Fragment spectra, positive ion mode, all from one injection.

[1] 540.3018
83.050 (5) [C5H7O+]  89.061 (7)  103.076 (6) [C5H11O2+]  111.044 (17) [C6H7O2+]  114.092 (23)  123.093 (9)  129.056 (6) [C6H9O3+]  149.071 (16)  155.070 (100)  156.076 (9)  158.118 (27) [C8H16NO2+]  173.081 (58)  199.098 (5) [C10H15O4+]  217.107 (68) [C10H17O5+]  218.113 (7)  219.080 (7) [C16H11O+]  261.133 (68) [C12H21O6+]  262.141 (10)  295.112 (6) [C22H15O+]  389.180 (47)  390.191 (9)  433.207 (36)  434.218 (8)  467.181 (33)  468.181 (13)  477.233 (43) [C22H37O11+ (C2H9NO lost)]  478.245 (8)
Call: Ion formula probably C24H46NO12+. tR 3.4 min.

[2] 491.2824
267.098 (1)  449.235 (11) [C19H38NaO10+ (C3H6 lost)]  450.239 (3)  491.283 (100) [C22H44NaO10+ precursor]
Call: Ion C22H44NaO10+, likely [M+Na]+ of C22H44O10; structure open. Another ion of the same compound would help confirm this. tR 3.4 min.

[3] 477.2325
83.050 (7) [C5H7O+]  111.044 (18) [C6H7O2+]  127.075 (6) [C7H11O2+]  155.070 (100)  156.074 (9)  173.081 (26)  217.107 (17) [C10H17O5+]  261.133 (5) [C12H21O6+]  389.180 (8) [C18H29O9+ (C4H8O2 lost)]  477.231 (8) [C22H37O11+ precursor]
Call: Ion C22H37O11+, likely [M+H]+ of C22H36O11; structure open. tR 3.4 min.
Chance of each structure for C22H36O11 [M+H]+: O=C1CCCCC(=O)OCCOCCOC(=O)CCCCC(=O)OCCOCCOCCO1 (in silico): 0.20 | other: 0.80

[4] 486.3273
85.065 (23) [C5H9O+]  87.045 (44) [C4H7O2+]  89.060 (25) [C4H9O2+]  103.076 (100) [C5H11O2+]  104.079 (6)  117.091 (9) [C6H13O2+]  129.091 (30) [C7H13O2+]  133.086 (17) [C6H13O3+]  147.101 (33) [C7H15O3+]  173.117 (14) [C9H17O3+]  177.112 (4) [C8H17O4+]  486.327 (16) [C22H48NO10+ precursor]
Call: Tentatively C=CCOCCOCCOCCOCCOCCOCCOCCOCCOCCOC (C22H44O10, [M+NH4]+). tR 3.4 min.
Chance of each structure for C22H44O10 [M+NH4]+: C=CCOCCOCCOCCOCCOCCOCCOCCOCCOCCOC: 0.61 | other: 0.39

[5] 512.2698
83.050 (5) [C5H7O+]  87.045 (4) [C4H7O2+]  89.060 (5) [C4H9O2+]  103.076 (6) [C5H11O2+]  111.044 (19) [C6H7O2+]  129.055 (5) [C6H9O3+]  155.070 (100)  156.073 (9)  173.081 (58)  174.084 (6)  199.096 (4) [C10H15O4+]  217.107 (56) [C10H17O5+]  218.110 (7)  257.050 (5) [C7H13O10+]  261.133 (39) [C12H21O6+]  262.136 (6)  389.180 (26)  390.184 (7)  433.206 (19) [C20H33O10+ (C2H9NO2 lost)]  434.210 (5)  477.233 (19) [C22H37O11+ (H2O + NH3 lost)]  478.236 (6)
Call: Ion formula probably C22H42NO12+. tR 3.4 min.
Chance of each structure for C22H38O12 [M+NH4]+: O=C(CCCCC(=O)OCCOC(=O)CCCCC(=O)OCCOCCO)OCCOCCO (in silico): 0.15 | other: 0.85

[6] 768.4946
89.060 (12) [C4H9O2+]  103.076 (100) [C5H11O2+]  104.079 (5)  117.091 (6) [C6H13O2+]  133.086 (6) [C6H13O3+]  147.101 (31) [C7H15O3+]  768.495 (6) [C34H74NO17+ precursor]
Call: Tentatively COCCOCCOCCOCCOCCOCCOCCOCCOCCOCCOCCOCCOCCOCCOCCOCCOC (C34H70O17, [M+NH4]+). Likely class: Organooxygen compounds. tR 3.4 min.
Chance of each structure for C34H70O17 [M+NH4]+: COCCOCCOCCOCCOCCOCCOCCOCCOCCOCCOCCOCCOCCOCCOCCOCCOC: 0.64 | other: 0.36

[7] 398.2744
85.065 (17) [C5H9O+]  87.045 (34) [C4H7O2+]  89.060 (26) [C4H9O2+]  97.053 (6)  100.076 (5)  103.076 (100) [C5H11O2+]  104.079 (6)  117.091 (6) [C6H13O2+]  123.092 (21)  124.095 (4)  129.091 (24) [C7H13O2+]  133.086 (15) [C6H13O3+]  144.102 (5)  147.102 (36) [C7H15O3+]  149.071 (17)  155.070 (4)  167.081 (12)  173.117 (10) [C9H17O3+]  177.112 (5) [C8H17O4+]  187.097 (5) [C9H15O4+]  193.097 (11)  217.107 (5) [C10H17O5+]
Call: Tentatively C=CCOCCOCCOCCOCCOCCOCCOCCOC (C18H36O8, [M+NH4]+). tR 3.3 min.
Chance of each structure for C18H36O8 [M+NH4]+: C=CCOCCOCCOCCOCCOCCOCCOCCOC: 0.65 | other: 0.35

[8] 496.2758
83.050 (7) [C5H7O+]  89.060 (13) [C4H9O2+]  111.044 (21) [C6H7O2+]  129.055 (7) [C6H9O3+]  133.086 (7) [C6H13O3+]  155.070 (100)  156.074 (14)  173.081 (68)  174.084 (8)  199.096 (5) [C10H15O4+]  217.107 (52) [C10H17O5+]  218.110 (9)  261.133 (36) [C12H21O6+]  262.137 (7)  305.159 (10) [C14H25O7+]  389.181 (9)  390.184 (6)  433.207 (12) [C20H33O10+ (C2H9NO lost)]  434.210 (6)  477.232 (4)  478.236 (4)  481.264 (15)
Call: Ion C22H42NO11+, likely [M+NH4]+ of C22H38O11; structure open. tR 3.4 min.

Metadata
Organism: Homo sapiens
Instrument: Q Exactive
Study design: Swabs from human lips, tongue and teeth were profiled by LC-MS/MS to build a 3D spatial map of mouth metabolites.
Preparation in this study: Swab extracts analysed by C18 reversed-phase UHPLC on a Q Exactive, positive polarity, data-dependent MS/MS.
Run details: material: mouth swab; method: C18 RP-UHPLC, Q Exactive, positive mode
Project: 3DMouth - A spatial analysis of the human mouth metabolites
